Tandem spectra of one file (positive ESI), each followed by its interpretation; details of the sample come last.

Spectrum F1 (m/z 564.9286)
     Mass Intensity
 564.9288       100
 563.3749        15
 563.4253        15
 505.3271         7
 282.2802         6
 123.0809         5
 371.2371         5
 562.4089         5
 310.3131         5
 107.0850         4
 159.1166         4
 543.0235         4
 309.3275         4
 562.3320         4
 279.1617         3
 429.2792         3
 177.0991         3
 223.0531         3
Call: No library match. Formula: undetermined. Small ions: 159.1166 C12H15+, 123.0809 C8H11O+, 107.0850 C8H11+. RT = 542 s

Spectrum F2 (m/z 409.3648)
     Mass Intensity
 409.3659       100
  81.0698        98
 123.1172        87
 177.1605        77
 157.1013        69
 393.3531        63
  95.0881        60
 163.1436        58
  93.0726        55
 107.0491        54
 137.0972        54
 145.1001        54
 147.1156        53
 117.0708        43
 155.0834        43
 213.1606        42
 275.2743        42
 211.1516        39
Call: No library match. Formula: undetermined. Small ions: 163.1436 C7H19N2O2+, 157.1013 C12H13+, 137.0972 C9H13O+, 123.1172 C9H15+, 117.0708 C9H9+, 81.0698 C6H9+. RT = 544 s

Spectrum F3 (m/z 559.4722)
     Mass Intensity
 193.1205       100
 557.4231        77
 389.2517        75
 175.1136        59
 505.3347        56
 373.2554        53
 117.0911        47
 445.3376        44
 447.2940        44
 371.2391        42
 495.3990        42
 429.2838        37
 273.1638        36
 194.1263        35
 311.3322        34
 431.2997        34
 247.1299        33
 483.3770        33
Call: Peaks explained: 311.3322 C21H43O+, 117.0911 C6H13O2+. Best ion formula, uncertain: C36H63O4+. Some main peaks are unassigned, so the spectrum may be mixed. RT = 549 s

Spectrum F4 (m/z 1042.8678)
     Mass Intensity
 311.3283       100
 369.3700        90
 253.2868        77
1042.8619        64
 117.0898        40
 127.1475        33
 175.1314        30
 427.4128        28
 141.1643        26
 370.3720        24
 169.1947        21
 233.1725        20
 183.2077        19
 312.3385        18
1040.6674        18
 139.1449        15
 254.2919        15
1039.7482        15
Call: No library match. Formula: undetermined. Small ions: 169.1947 C12H25+, 141.1643 C10H21+, 127.1475 C9H19+. RT = 579 s

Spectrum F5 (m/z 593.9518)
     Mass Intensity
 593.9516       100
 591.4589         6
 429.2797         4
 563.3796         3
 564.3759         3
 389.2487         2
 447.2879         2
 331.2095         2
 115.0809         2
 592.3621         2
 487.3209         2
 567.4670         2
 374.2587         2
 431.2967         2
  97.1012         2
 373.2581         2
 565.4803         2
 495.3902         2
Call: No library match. Formula: undetermined. Small ions: 97.1012 C7H13+. RT = 588 s

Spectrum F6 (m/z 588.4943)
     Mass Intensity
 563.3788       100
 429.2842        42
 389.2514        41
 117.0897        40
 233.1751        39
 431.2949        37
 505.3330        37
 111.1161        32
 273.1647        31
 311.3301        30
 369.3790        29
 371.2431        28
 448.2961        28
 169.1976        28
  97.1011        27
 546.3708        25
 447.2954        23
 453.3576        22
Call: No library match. Formula: undetermined. Small ions: 111.1161 C8H15+, 97.1011 C7H13+. RT = 589 s

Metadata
Organism: Homo sapiens
Mass spectrometer: maXis
Study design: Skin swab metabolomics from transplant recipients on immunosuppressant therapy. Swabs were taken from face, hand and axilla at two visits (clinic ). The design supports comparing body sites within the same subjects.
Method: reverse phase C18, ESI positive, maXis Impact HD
Clinical group: transplant recipients, chronic illness
Extract: methanol 100%
Side: Right
Time: clinic visit
Treatment: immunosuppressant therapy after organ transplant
Material: hand skin swab
Title: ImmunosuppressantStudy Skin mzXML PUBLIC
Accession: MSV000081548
